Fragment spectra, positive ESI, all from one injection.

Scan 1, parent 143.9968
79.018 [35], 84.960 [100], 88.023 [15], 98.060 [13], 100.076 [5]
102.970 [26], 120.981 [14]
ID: Probably not a sample metabolite as such: calcium adduct ion, CaC3H6NO3+. Confidence 0.58. tR 2.5 min.

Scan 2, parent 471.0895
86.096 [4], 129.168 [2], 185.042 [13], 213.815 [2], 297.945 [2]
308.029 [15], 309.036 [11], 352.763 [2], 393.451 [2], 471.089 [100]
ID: Mass differences fit C6H10O5 to 309.036. Fragments with one fitting formula: 86.096 C5H12N+. tR 2.5 min.

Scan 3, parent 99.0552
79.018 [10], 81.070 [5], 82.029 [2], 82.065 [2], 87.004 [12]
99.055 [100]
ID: The ion is C4H7N2O+. A better scan would help confirm this. tR 2.5 min.

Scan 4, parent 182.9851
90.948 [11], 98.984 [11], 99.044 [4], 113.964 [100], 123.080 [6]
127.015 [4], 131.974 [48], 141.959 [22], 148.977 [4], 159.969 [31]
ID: Probably not a sample metabolite as such: iron adduct ion, FeC5H7N2O2+. A better scan would help confirm this. Confidence 0.91. tR 2.6 min.

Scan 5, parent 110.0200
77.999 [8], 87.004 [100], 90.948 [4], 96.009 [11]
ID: Probably not a sample metabolite as such: magnesium adduct ion, MgC2H4N3O+. Confidence 0.92. tR 2.7 min.

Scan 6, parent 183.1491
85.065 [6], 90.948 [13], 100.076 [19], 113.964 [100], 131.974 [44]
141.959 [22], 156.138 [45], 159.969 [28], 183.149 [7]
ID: The ion is C10H19N2O+. A better scan would help confirm this. Much of the strong signal is not assigned to this ion. tR 2.7 min.

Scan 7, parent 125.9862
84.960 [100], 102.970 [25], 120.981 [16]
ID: Probably not a sample metabolite as such: calcium adduct ion, CaC3H4NO2+. Confidence 0.65. tR 2.9 min.

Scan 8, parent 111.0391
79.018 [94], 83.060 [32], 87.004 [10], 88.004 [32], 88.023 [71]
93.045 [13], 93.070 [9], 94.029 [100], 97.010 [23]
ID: No annotation. tR 2.9 min.

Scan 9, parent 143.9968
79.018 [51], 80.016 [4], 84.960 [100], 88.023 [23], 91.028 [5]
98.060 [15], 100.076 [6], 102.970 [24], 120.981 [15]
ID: Probably not a sample metabolite as such: calcium adduct ion, CaC3H6NO3+. Confidence 0.58. tR 2.9 min.

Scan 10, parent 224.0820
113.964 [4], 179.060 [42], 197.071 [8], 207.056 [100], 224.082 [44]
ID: Likely phenazine-1-carboxamide, NC(=O)c1cccc2nc3ccccc3nc12 (C13H9N3O, [M+H]+). Class: Diazanaphthalenes. Confidence 0.86. tR 3.0 min.
Peak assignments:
  179.060: C12H7N2+
  197.071: C12H9N2O+
  207.056: C13H7N2O+
  224.082: precursor
Possible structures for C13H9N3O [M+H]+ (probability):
  phenazine-1-carboxamide, NC(=O)c1cccc2nc3ccccc3nc12 (0.86)
  other (0.14)

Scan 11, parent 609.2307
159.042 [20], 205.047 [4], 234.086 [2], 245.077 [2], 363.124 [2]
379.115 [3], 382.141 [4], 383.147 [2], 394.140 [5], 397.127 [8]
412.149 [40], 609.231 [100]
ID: Tentatively COc1cc(CC2COC(c3cc(OC)c(OC(CO)C(O)c4ccc(O)c(OC)c4)c(OC)c3)C2CO)ccc1O or a related isomer (C31H38O11, [M+Na]+). Confidence 0.51. tR 3.0 min.
Peak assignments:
  159.042: C8H8NaO2+
  205.047: C9H10NaO4+
  363.124: C22H19O5+
  379.115: C20H20NaO6+
  382.141: C22H22O6+•
  412.149: C21H25NaO7+•
  609.231: precursor
Possible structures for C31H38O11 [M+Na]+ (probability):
  COc1cc(CC2COC(c3cc(OC)c(OC(CO)C(O)c4ccc(O)c(OC)c4)c(OC)c3)C2CO)ccc1O (0.25)
  COc1cc(C(O)C(CO)Oc2c(OC)cc(C3Oc4c(OC)cc(CCCO)cc4C3CO)cc2OC)ccc1O (0.24)
  other (0.51)

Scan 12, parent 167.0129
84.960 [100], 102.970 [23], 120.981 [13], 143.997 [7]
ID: Likely inorganic or metal-containing ion. Confidence 0.80. tR 3.0 min.

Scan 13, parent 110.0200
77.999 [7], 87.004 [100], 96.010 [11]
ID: Probably not a sample metabolite as such: magnesium adduct ion, MgC2H4N3O+. Confidence 0.92. tR 3.0 min.

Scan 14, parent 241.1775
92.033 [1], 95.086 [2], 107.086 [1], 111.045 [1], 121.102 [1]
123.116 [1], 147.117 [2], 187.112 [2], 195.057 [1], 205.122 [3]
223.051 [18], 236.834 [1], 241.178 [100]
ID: Tentative composition C12H26NaO3+. A better scan would help confirm this. tR 3.1 min.

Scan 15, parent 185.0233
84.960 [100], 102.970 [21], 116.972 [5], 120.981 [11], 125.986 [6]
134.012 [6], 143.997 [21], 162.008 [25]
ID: Probably not a sample metabolite as such: calcium adduct ion, CaC5H9N2O3+. Confidence 0.93. tR 3.2 min.

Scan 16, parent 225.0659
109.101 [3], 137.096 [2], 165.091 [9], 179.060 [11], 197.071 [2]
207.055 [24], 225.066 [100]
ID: Likely phenazine-1-carboxylic acid, O=C(O)c1cccc2nc3ccccc3nc12 (C13H8N2O2, [M+H]+). Confidence 0.72. tR 3.2 min.
Peak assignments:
  179.060: C12H7N2+
  197.071: C12H9N2O+
  207.055: C13H7N2O+
  225.066: precursor
Possible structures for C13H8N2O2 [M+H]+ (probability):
  phenazine-1-carboxylic acid, O=C(O)c1cccc2nc3ccccc3nc12 (0.72)
  other (0.28)

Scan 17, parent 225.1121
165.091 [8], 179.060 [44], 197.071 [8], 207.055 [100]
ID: The ion is C12H17O4+. A better scan would help confirm this. tR 3.3 min.

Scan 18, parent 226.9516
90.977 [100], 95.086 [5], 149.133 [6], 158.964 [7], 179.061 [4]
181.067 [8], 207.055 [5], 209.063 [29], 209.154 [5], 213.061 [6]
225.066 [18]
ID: Probably not a sample metabolite as such: salt cluster ion, C3HO4F3Na3+. A better scan would help confirm this. Confidence 0.95. tR 3.3 min.

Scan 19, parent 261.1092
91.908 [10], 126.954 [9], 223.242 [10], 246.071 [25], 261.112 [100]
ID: Tentative composition C13H18NaO4+. A better scan would help confirm this. tR 3.3 min.

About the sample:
Species: Homo sapiens
Acquired on: Q Exactive
This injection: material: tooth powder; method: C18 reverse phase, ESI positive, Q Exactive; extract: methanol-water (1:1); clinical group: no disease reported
Data set: phase2 1000 teeth
Repository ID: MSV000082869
